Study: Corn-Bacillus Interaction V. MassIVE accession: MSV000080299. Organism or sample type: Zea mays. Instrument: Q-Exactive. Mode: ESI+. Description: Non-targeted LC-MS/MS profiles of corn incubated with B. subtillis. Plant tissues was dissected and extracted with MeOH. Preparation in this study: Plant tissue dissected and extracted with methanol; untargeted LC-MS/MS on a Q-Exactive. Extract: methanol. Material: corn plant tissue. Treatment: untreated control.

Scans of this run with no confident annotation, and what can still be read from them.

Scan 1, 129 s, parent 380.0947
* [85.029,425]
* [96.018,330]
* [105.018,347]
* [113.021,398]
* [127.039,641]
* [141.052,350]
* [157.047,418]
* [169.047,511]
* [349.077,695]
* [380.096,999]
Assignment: C15H19NNaO9+; most likely C15H19NO9 as [M+Na]+. No structure assigned. Confidence 0.78.
Chance of each structure for C15H19NO9 [M+Na]+: CON1C(=O)C(OC2OC(CO)C(O)C(O)C2O)Oc2ccccc21: 44%; COc1ccc2c(c1)OC(C1(O)COC(CO)C(O)C1O)C(=O)N2O: 3%; not listed: 53%
Assigned peaks: 380.096 C15H19NNaO9+ (precursor); 349.077 C14H16NNaO8+•; 169.047 C6H10NaO4+; 157.047 C5H10NaO4+; 141.052 C5H10NaO3+; 127.039 C6H7O3+; 113.021 C3H6NaO3+; 105.018 C3H5O4+; 85.029 C4H5O2+

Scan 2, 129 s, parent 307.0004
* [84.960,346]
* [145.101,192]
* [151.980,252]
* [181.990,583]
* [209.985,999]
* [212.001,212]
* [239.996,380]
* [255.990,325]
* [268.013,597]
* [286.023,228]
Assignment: Probably not a sample metabolite as such: iron adduct ion, FeC11H11N2O5+. Confidence 0.84.

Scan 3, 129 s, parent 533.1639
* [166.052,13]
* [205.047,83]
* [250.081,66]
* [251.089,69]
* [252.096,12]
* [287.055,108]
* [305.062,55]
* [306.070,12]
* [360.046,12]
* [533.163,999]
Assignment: C24H30NaO12+; most likely C24H30O12 as [M+Na]+. No structure assigned. Confidence 0.85.
Assigned peaks: 533.163 C24H30NaO12+ (precursor); 360.046 C15H13NaO9+•; 306.070 C13H15NaO7+•; 305.062 C13H14NaO7+; 287.055 C15H11O6+; 251.089 C11H16NaO5+; 250.081 C11H15NaO5+•; 205.047 C9H10NaO4+

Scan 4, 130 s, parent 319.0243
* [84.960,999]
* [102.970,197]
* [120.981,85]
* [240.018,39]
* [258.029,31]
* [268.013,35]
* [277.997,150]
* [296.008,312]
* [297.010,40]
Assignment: Probably not a sample metabolite as such: calcium adduct ion, CaC12H11N2O6+. Confidence 0.58.

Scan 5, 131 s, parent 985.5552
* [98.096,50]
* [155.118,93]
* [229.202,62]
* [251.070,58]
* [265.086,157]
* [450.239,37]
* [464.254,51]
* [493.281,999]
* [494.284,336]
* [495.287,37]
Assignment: Tentative composition C56H73N8O8+. Confidence 0.62.
Assigned peaks: 251.070 C16H11O3+; 229.202 C11H25N4O+; 155.118 C8H15N2O+; 98.096 C6H12N+

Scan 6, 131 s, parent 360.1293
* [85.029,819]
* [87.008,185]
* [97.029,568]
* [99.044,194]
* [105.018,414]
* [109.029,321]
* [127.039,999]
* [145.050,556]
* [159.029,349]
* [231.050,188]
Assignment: [M+NH4]+ of C15H18O9; probably O=C(O)CC(=O)OCC1OC(Oc2ccccc2)C(O)C(O)C1O or a near isomer. Confidence 0.72.
Chance of each structure for C15H18O9 [M+NH4]+: O=C(O)CC(=O)OCC1OC(Oc2ccccc2)C(O)C(O)C1O: 72%; not listed: 28%
Assigned peaks: 231.050 C9H11O7+; 159.029 C6H7O5+; 145.050 C6H9O4+; 127.039 C6H7O3+; 109.029 C6H5O2+; 105.018 C3H5O4+; 99.044 C5H7O2+; 97.029 C5H5O2+; 87.008 C3H3O3+; 85.029 C4H5O2+

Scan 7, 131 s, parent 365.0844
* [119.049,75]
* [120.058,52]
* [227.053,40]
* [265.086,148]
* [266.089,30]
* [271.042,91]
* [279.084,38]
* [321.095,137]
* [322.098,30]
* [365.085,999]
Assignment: Composition C15H18NaO9+; not identified further. Confidence 0.95.
Assigned peaks: 365.085 C15H18NaO9+ (precursor); 321.095 C14H18NaO7+ (loss of CO2); 279.084 C12H16NaO6+ (loss of C3H2O3); 271.042 C9H12NaO8+ (loss of C6H6O); 227.053 C8H12NaO6+; 120.058 C8H8O+•; 119.049 C8H7O+

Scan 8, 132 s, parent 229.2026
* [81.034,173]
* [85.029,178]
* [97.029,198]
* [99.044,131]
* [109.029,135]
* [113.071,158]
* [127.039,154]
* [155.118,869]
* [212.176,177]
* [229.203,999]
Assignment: C11H25N4O+; most likely C11H24N4O as [M+H]+. No structure assigned. This scan alone may not settle the call. Confidence 0.85.
Chance of each structure for C11H24N4O [M+H]+: N-(3-aminopropyl)-N'-(3-isocyanatopropyl)butane-1,4-diamine, NCCCNCCCCNCCCN=C=O: 12%; NCCCNCCCCN1CCCNC1=O (in silico): 10%; not listed: 78%
Assigned peaks: 229.203 C11H25N4O+ (precursor); 212.176 C11H22N3O+ (loss of NH3); 155.118 C8H15N2O+ (loss of C3H10N2); 113.071 C5H9N2O+; 81.034 C5H5O+

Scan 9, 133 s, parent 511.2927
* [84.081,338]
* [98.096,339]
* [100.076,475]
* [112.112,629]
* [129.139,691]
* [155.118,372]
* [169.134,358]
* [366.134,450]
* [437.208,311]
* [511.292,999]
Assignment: Tentative composition C28H39N4O5+. This ion alone may not settle the call. Confidence 0.85.
Assigned peaks: 511.292 C28H39N4O5+ (precursor); 437.208 C25H29N2O5+ (loss of C3H10N2); 366.134 C21H20NO5+; 169.134 C9H17N2O+; 155.118 C8H15N2O+; 129.139 C7H17N2+; 112.112 C7H14N+; 100.076 C5H10NO+; 98.096 C6H12N+; 84.081 C5H10N+

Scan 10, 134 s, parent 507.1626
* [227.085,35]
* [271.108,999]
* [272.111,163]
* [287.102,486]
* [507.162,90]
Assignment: Formula candidates: C24H31N2O6S2+ 0.09.

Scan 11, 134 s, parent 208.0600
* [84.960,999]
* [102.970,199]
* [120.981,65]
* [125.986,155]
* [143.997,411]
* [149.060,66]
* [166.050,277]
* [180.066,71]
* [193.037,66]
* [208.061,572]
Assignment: Probably not a sample metabolite as such: calcium adduct ion, CaC4H14N3O4+. Confidence 0.65.

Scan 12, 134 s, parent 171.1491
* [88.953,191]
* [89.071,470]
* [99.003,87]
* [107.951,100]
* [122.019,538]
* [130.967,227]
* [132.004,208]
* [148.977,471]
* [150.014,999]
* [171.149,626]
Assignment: Tentative composition C9H19N2O+. This ion alone may not settle the call. Some main peaks are unassigned, so the spectrum may be mixed.

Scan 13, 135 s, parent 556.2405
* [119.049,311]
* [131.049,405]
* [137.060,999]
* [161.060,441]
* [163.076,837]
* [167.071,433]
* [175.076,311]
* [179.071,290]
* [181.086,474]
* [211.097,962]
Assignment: [M+NH4]+ of C26H34O12; a weak lead is COc1cc(C(OC2OC(CO)C(O)C(O)C2O)C(CO)Oc2ccc(C=CCO)cc2OC)ccc1O or something close to it. This scan alone may not settle the call. Confidence 0.51.
Chance of each structure for C26H34O12 [M+NH4]+: Citrusin A, COc1cc(C=CCO)ccc1OC(CO)C(O)c1ccc(OC2OC(CO)C(O)C(O)C2O)c(OC)c1: 30%; COc1ccc(C(OC2OC(CO)C(O)C(O)C2O)C(CO)Oc2ccc(C=CCO)cc2OC)cc1O: 11%; COc1cc(C(OC2OC(CO)C(O)C(O)C2O)C(CO)Oc2ccc(C=CCO)cc2OC)ccc1O: 9%; COc1cc(C(O)C(CO)Oc2ccc(C=CCOC3OC(CO)C(O)C(O)C3O)cc2OC)ccc1O: 5%; COc1cc(C(O)C(COC2OC(CO)C(O)C(O)C2O)Oc2ccc(C=CCO)cc2OC)ccc1O: 5%; not listed: 40%
Assigned peaks: 211.097 C11H15O4+; 181.086 C10H13O3+; 179.071 C10H11O3+; 175.076 C11H11O2+; 167.071 C9H11O3+; 163.076 C10H11O2+; 161.060 C10H9O2+; 137.060 C8H9O2+; 131.049 C9H7O+; 119.049 C8H7O+

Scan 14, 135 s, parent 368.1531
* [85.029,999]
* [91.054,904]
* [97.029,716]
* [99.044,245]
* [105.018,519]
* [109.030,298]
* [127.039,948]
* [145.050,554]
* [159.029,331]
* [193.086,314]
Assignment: C14H26NO10+; most likely C14H22O10 as [M+NH4]+. No structure assigned. Confidence 0.86.
Assigned peaks: 193.086 C11H13O3+; 159.029 C6H7O5+; 145.050 C6H9O4+; 127.039 C6H7O3+; 105.018 C3H5O4+; 99.044 C5H7O2+; 97.029 C5H5O2+; 91.054 C7H7+; 85.029 C4H5O2+

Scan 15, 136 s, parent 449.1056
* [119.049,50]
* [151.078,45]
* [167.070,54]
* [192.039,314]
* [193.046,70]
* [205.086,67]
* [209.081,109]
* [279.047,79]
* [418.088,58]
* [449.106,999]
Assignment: Formula candidates: C17H25N2O8S2+ 0.53. The first would be C17H24N2O8S2 as [M+H]+. Assuming C17H25N2O8S2+: fragments: 279.047 C9H15N2O4S2+, 209.081 C11H13O4+, 205.086 C12H13O3+, 167.070 C9H11O3+, 119.049 C8H7O+.

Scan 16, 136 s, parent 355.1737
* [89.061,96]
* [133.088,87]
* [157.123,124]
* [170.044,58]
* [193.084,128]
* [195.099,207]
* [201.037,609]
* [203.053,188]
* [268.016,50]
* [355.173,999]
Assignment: Tentative composition C16H28NaO7+. Confidence 0.51.
Assigned peaks: 355.173 C16H28NaO7+ (precursor); 203.053 C6H12NaO6+; 201.037 C6H10NaO6+; 195.099 C9H16NaO3+; 193.084 C9H14NaO3+; 157.123 C9H17O2+; 89.061 C4H9O2+

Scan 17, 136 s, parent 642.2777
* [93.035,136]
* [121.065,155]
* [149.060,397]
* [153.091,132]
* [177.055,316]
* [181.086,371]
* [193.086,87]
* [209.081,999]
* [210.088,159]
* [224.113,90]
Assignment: C30H44NO14+; most likely C30H40O14 as [M+NH4]+. No structure assigned. Confidence 0.87.
Assigned peaks: 224.113 C8H18NO6+; 210.088 C11H14O4+•; 209.081 C11H13O4+; 193.086 C11H13O3+; 181.086 C10H13O3+; 177.055 C10H9O3+; 153.091 C9H13O2+; 149.060 C9H9O2+; 121.065 C8H9O+

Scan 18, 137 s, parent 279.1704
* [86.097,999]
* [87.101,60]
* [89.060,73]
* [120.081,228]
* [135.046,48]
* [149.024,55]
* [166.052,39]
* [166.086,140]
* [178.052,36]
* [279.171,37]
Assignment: [M+H]+ of C15H22N2O3; a weak lead is H-Leu-Phe-OH, CC(C)CC(N)C(=O)NC(Cc1ccccc1)C(=O)O or something close to it. Class: Carboxylic acids and derivatives. Confidence 0.51.
Chance of each structure for C15H22N2O3 [M+H]+: H-Leu-Phe-OH, CC(C)CC(N)C(=O)NC(Cc1ccccc1)C(=O)O: 51%; H-Ile-Phe, CCC(C)C(N)C(=O)NC(Cc1ccccc1)C(=O)O: 6%; not listed: 43%
Assigned peaks: 279.171 C15H23N2O3+ (precursor); 166.086 C9H12NO2+; 149.024 C8H5O3+; 120.081 C8H10N+; 86.097 C5H12N+

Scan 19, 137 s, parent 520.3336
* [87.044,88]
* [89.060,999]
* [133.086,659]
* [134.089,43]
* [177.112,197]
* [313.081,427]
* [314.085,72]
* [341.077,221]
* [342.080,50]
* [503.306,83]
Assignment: Likely undecaethylene glycol, OCCOCCOCCOCCOCCOCCOCCOCCOCCOCCOCCO (C22H46O12, [M+NH4]+). Class: Organooxygen compounds. This scan alone may not settle the call. Confidence 0.70.
Chance of each structure for C22H46O12 [M+NH4]+: undecaethylene glycol, OCCOCCOCCOCCOCCOCCOCCOCCOCCOCCOCCO: 70%; not listed: 30%
Assigned peaks: 503.306 C22H47O12+ (loss of NH3); 177.112 C8H17O4+; 133.086 C6H13O3+; 89.060 C4H9O2+; 87.044 C4H7O2+

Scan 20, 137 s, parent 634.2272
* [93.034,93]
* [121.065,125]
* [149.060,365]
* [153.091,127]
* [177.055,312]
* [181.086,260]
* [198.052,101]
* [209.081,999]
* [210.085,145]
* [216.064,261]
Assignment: Small ions: 121.065 C8H9O+, 93.034 C6H5O+.

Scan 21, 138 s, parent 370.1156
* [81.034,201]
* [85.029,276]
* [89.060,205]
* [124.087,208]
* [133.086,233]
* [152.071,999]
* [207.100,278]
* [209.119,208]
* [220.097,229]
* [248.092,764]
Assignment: Tentative composition C16H20NO9+. Confidence 0.63.
Assigned peaks: 248.092 C13H14NO4+; 220.097 C12H14NO3+; 152.071 C8H10NO2+; 133.086 C6H13O3+; 89.060 C4H9O2+; 85.029 C4H5O2+; 81.034 C5H5O+

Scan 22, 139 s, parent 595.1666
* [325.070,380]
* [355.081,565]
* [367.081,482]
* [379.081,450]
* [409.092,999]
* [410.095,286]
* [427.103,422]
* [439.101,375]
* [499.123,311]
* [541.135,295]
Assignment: Composition C27H31O15+; not identified further. Confidence 1.00.
Assigned peaks: 541.135 C27H25O12+ (loss of 3 H2O); 499.123 C25H23O11+ (loss of C2H8O4); 427.103 C22H19O9+; 367.081 C20H15O7+; 355.081 C19H15O7+; 325.070 C18H13O6+

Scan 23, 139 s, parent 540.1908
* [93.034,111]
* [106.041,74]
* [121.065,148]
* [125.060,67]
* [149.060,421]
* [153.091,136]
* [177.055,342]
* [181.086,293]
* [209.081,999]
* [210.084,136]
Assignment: Small ions: 125.060 C7H9O2+, 121.065 C8H9O+, 93.034 C6H5O+.

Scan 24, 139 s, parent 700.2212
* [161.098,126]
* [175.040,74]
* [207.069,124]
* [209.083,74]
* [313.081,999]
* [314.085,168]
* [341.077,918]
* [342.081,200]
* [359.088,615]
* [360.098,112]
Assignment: Tentative composition C29H38N3O17+. Confidence 0.57.
Assigned peaks: 360.098 C20H14N3O4+; 359.088 C17H15N2O7+; 341.077 C17H13N2O6+; 313.081 C16H13N2O5+; 207.069 C14H9NO+•

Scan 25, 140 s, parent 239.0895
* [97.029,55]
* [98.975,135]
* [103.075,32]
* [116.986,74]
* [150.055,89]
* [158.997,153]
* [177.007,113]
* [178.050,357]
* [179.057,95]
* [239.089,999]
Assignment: Composition C10H16NaO5+; not identified further. This ion alone may not settle the call.

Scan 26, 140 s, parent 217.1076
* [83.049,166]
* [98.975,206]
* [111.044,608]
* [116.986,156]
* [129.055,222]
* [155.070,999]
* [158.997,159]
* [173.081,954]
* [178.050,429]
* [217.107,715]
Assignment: Tentatively Lactone G (AA-DEG), O=C1CCCCC(=O)OCCOCCO1 (C10H16O5, [M+H]+). Confidence 0.60.
Chance of each structure for C10H16O5 [M+H]+: Lactone G (AA-DEG), O=C1CCCCC(=O)OCCOCCO1: 60%; not listed: 40%
Assigned peaks: 217.107 C10H17O5+ (precursor); 173.081 C8H13O4+ (loss of C2H4O); 155.070 C8H11O3+ (loss of C2H6O2); 129.055 C6H9O3+ (loss of C4H8O2); 111.044 C6H7O2+; 83.049 C5H7O+

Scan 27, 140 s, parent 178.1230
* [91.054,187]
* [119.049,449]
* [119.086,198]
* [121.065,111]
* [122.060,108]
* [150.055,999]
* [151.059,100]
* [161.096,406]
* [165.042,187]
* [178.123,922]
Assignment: C11H16NO+; most likely C11H15NO as [M+H]+. No structure assigned. Confidence 0.80.
Assigned peaks: 178.123 C11H16NO+ (precursor); 161.096 C11H13O+ (loss of NH3); 122.060 C7H8NO+ (loss of C4H8); 121.065 C8H9O+ (loss of C3H7N); 119.086 C9H11+ (loss of C2H5NO); 119.049 C8H7O+ (loss of C3H9N); 91.054 C7H7+ (loss of C4H9NO)

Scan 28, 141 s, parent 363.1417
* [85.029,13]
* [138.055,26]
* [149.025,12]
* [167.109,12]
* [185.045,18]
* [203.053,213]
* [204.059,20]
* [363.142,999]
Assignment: Tentative composition C17H24NaO7+. Confidence 0.51.
Assigned peaks: 363.142 C17H24NaO7+ (precursor); 203.053 C6H12NaO6+; 185.045 C8H9O5+; 85.029 C4H5O2+

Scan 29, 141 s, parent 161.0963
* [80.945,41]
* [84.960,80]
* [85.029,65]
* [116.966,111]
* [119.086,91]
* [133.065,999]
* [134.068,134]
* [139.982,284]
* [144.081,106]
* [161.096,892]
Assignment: C11H13O+; most likely C11H12O as [M+H]+. No structure assigned. Confidence 0.75.
Assigned peaks: 161.096 C11H13O+ (precursor); 133.065 C9H9O+ (loss of C2H4); 119.086 C9H11+ (loss of C2H2O)

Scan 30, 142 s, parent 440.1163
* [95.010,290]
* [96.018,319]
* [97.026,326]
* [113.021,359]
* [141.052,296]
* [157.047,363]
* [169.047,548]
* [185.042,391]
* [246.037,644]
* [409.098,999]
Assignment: C17H23NNaO11+; most likely C17H23NO11 as [M+Na]+. No structure assigned. Confidence 0.78.
Chance of each structure for C17H23NO11 [M+Na]+: HDM2BOA-glucoside, COc1ccc2c(c1OC)OC(OC1OC(CO)C(O)C(O)C1O)C(=O)N2OC: 44%; not listed: 56%
Assigned peaks: 409.098 C16H20NNaO10+•; 246.037 C10H9NNaO5+; 185.042 C6H10NaO5+; 169.047 C6H10NaO4+; 157.047 C5H10NaO4+; 141.052 C5H10NaO3+; 113.021 C3H6NaO3+; 97.026 C3H6NaO2+; 95.010 C3H4NaO2+
